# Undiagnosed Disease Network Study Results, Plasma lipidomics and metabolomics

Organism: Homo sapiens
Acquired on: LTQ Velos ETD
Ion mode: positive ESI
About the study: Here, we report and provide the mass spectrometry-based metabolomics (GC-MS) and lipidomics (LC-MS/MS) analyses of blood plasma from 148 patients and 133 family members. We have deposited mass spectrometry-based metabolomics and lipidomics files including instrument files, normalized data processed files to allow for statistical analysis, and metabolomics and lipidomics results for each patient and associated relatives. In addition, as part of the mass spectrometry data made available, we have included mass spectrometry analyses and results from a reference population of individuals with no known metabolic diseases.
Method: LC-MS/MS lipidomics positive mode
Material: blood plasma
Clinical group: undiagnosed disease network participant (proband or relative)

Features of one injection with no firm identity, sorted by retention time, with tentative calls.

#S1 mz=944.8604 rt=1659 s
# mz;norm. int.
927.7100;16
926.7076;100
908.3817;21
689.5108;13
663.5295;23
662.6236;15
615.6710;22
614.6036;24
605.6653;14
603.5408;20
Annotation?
Ion formula C60H114NO6+; adduct and structure open.

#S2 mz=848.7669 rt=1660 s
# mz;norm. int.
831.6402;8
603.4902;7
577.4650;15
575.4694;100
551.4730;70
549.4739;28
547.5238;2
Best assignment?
Tentative composition C53H102NO6+. A better scan would help confirm this. Much of the strong signal is not assigned to this ion.

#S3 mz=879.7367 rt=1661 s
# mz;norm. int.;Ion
624.5507;6;
623.5012;100;C39H68NaO4+
605.5502;6;C39H73O4+
601.4819;9;C38H65O5+
599.4873;69;
597.4854;74;
579.5155;8;
578.5222;6;
577.5143;12;C35H70NaO4+
575.4988;9;C35H68NaO4+
Best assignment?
Tentative composition C55H100NaO6+. A better scan would help confirm this. (p = 0.69)

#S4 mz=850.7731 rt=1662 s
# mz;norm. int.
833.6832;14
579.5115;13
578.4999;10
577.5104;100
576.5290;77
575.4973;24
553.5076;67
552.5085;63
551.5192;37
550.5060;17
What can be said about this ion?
Ion formula C53H102NO6+; adduct and structure open. The selected precursor is its M+2 isotope peak.

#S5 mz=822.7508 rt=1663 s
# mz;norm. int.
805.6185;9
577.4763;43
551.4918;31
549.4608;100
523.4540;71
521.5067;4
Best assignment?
Tentative composition C51H100NO6+. A better scan would help confirm this. Much of the strong signal is not assigned to this ion.

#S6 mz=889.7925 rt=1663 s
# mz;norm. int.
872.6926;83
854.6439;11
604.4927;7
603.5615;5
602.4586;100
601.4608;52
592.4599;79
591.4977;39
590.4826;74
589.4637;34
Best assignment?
Tentative composition C55H105N2O6+. This ion alone may not settle the call. Much of the strong signal is not assigned to this ion.

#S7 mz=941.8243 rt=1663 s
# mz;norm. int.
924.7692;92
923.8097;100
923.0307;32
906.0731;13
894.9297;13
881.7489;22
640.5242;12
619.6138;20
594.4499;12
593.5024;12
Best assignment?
Tentative composition C59H109N2O6+. This ion alone may not settle the call.

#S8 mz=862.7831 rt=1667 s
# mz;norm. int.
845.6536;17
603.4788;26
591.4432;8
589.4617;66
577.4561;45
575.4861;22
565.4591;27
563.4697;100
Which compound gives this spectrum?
Ion formula C54H104NO6+; adduct and structure open. A better scan would help confirm this. Much of the strong signal is not assigned to this ion.

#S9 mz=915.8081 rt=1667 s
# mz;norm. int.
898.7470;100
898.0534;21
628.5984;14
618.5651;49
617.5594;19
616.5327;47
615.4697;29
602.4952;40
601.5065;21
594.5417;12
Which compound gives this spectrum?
Tentative composition C57H107N2O6+. This ion alone may not settle the call.

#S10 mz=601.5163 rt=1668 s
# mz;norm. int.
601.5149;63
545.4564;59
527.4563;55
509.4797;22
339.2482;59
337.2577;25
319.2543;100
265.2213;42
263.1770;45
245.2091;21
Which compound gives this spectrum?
Tentative composition C39H69O4+. A better scan would help confirm this.

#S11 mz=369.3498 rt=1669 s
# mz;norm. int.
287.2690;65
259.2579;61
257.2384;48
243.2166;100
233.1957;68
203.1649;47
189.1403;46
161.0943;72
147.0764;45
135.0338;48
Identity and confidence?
Ion formula C27H45+; adduct and structure open. A better scan would help confirm this. Much of the strong signal is not assigned to this ion.

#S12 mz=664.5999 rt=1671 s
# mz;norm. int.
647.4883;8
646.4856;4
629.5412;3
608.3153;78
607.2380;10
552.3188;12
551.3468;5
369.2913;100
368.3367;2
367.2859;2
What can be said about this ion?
Tentative composition C45H78NO2+. A better scan would help confirm this. Much of the strong signal is not assigned to this ion.

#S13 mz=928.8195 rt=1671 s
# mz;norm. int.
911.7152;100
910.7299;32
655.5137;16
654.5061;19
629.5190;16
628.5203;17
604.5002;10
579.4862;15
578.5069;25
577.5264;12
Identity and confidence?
Ion formula C59H108NO6+; adduct and structure open. The selected precursor is its M+2 isotope peak.

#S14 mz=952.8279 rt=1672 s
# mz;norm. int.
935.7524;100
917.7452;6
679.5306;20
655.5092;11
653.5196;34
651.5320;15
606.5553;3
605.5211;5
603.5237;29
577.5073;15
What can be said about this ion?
Ion formula C61H110NO6+; adduct and structure open. A better scan would help confirm this. Much of the strong signal is not assigned to this ion.

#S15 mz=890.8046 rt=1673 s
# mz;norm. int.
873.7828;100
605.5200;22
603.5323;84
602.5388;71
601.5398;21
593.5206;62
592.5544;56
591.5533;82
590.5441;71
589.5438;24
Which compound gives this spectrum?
Tentative composition C56H106NO6+. The selected precursor is its M+2 isotope peak.
